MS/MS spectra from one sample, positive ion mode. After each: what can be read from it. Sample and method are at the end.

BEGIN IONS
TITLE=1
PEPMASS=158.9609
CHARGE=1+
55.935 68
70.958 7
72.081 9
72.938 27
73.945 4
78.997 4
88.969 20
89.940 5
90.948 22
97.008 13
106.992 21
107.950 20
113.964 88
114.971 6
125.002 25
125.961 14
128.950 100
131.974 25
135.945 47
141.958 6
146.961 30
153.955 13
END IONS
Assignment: Reads as inorganic or metal-containing ion. (p = 0.80). RT = 0.1 min

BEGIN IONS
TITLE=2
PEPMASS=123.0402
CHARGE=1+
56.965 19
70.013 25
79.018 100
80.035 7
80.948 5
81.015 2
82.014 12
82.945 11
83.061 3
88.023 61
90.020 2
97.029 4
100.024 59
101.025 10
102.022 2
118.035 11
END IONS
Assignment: Reads as magnesium adduct ion (MgC4H7N2O+). This scan alone may not settle the call. (p = 0.85). RT = 0.2 min

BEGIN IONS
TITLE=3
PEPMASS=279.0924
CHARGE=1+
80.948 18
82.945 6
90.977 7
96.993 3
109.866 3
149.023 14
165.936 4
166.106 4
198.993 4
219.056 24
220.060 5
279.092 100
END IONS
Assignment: Ion formula C18H16OP+; adduct and structure open. This scan alone may not settle the call. RT = 0.1 min

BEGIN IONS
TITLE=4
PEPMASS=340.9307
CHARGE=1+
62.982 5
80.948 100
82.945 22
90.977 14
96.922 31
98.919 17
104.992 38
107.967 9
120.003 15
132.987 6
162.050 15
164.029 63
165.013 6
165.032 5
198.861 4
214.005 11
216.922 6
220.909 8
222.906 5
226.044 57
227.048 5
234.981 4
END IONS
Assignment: Reads as inorganic or metal-containing ion. This scan alone may not settle the call. (p = 0.78). RT = 0.2 min

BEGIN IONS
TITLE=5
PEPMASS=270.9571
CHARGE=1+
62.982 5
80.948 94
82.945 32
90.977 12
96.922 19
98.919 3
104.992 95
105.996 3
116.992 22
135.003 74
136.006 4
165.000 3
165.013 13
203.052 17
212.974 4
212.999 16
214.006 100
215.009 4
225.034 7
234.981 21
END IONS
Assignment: Reads as inorganic or metal-containing ion. This scan alone may not settle the call. (p = 0.78). RT = 0.3 min

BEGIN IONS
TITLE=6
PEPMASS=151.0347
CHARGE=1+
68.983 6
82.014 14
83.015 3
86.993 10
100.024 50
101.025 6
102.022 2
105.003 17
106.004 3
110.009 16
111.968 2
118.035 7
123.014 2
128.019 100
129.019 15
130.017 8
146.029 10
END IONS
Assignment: Reads as magnesium adduct ion (MgC5H7N2O2+). (p = 0.79). RT = 0.1 min

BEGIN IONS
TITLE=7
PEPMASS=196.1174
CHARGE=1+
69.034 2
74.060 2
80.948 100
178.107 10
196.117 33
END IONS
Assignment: Likely formula C7H17NO5 ([M+H]+, ion C7H18NO5+). Much of the strong signal is not assigned to this ion. RT = 0.2 min

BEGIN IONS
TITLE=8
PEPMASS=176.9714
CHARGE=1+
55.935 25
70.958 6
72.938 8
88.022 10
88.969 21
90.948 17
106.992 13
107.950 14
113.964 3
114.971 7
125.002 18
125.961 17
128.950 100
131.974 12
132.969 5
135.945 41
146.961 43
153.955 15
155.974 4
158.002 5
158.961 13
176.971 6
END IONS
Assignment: Reads as inorganic or metal-containing ion. (p = 0.80). RT = 0.1 min

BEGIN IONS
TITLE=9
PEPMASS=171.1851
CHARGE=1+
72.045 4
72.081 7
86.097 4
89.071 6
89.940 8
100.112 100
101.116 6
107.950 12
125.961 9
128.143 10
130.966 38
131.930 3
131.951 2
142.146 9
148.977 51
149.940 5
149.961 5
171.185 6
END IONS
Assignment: Ion formula C10H23N2+; adduct and structure open. This scan alone may not settle the call. Much of the strong signal is not assigned to this ion. RT = 0.1 min

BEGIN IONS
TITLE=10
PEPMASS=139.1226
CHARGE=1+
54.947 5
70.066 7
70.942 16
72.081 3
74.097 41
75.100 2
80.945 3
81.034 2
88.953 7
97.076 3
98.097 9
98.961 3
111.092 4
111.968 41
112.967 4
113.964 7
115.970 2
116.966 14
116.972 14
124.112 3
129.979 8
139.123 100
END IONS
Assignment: Ion formula probably C8H15N2+. This spectrum alone may not be enough to confirm it. RT = 0.1 min

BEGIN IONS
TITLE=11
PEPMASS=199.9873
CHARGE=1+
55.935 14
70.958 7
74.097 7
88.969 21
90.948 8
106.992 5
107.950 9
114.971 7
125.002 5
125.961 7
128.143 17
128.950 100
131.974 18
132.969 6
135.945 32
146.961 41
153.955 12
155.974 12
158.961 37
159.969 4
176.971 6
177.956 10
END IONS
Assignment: Reads as inorganic or metal-containing ion. (p = 0.80). RT = 0.1 min

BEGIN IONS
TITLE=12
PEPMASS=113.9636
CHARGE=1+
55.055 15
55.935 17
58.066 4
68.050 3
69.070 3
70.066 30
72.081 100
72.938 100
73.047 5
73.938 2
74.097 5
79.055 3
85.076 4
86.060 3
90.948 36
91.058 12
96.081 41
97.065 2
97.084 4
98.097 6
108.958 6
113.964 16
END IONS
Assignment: Reads as iron adduct ion (FeC2H4NO+). This scan alone may not settle the call. (p = 0.95). RT = 0.1 min

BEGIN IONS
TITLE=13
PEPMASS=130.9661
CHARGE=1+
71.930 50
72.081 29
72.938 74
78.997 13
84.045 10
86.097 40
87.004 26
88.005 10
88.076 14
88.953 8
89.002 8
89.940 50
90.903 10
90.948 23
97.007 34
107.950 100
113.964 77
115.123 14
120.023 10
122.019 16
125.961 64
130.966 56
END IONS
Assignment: Reads as iron adduct ion (FeC2H5NO2+). (p = 0.97). RT = 0.1 min

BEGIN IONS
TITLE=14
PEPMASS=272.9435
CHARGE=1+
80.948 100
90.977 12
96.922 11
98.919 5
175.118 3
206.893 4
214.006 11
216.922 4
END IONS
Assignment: Reads as inorganic or metal-containing ion. (p = 0.80). RT = 0.2 min

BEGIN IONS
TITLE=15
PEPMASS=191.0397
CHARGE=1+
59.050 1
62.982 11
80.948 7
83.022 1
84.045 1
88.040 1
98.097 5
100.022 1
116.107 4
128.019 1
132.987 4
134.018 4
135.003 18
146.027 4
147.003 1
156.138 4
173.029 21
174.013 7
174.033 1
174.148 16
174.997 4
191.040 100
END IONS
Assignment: Mass differences fit NH3 to 174.013, H2O to 173.029. RT = 0.3 min

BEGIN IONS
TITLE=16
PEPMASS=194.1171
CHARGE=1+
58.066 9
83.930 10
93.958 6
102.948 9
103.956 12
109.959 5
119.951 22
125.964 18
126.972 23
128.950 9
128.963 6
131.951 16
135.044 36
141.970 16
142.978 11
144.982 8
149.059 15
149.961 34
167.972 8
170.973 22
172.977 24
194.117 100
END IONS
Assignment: Ion formula probably C11H16NO2+. This scan alone may not settle the call. Much of the strong signal is not assigned to this ion. RT = 0.2 min

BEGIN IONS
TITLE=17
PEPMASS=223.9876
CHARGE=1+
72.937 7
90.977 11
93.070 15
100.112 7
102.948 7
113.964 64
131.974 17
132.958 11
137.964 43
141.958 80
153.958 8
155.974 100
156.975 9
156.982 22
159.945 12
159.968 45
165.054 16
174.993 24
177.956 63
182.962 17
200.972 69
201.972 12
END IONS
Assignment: Reads as inorganic or metal-containing ion. (p = 0.80). RT = 0.1 min

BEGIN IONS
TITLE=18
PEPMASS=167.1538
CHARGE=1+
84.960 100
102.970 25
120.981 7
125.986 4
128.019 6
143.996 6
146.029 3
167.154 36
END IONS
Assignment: Ion formula probably C10H19N2+. This spectrum alone may not be enough to confirm it. Much of the strong signal is not assigned to this ion. RT = 0.1 min

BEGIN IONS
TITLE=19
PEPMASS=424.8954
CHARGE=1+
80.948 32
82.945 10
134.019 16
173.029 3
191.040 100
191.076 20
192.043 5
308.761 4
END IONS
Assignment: Reads as inorganic or metal-containing ion. This scan alone may not settle the call. (p = 0.78). RT = 0.2 min

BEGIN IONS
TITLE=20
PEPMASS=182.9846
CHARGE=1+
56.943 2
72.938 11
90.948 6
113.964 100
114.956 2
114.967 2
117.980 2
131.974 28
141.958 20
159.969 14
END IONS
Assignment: Reads as inorganic or metal-containing ion. (p = 0.80). RT = 0.1 min

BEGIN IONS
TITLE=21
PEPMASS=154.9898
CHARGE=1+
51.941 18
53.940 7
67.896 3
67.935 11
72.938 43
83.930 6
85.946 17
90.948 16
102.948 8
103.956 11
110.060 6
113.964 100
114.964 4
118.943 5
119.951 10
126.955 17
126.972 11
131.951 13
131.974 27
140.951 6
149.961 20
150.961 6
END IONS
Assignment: Reads as inorganic or metal-containing ion. (p = 0.80). RT = 0.1 min

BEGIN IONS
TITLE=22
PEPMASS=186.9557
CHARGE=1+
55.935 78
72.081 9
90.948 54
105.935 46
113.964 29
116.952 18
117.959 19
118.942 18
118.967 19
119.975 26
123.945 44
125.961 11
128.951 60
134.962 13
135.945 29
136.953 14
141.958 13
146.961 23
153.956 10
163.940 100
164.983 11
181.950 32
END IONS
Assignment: Reads as inorganic or metal-containing ion. (p = 0.80). RT = 0.1 min

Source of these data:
Species: Homo sapiens
Instrument: Q Exactive
Material: blood plasma
Project: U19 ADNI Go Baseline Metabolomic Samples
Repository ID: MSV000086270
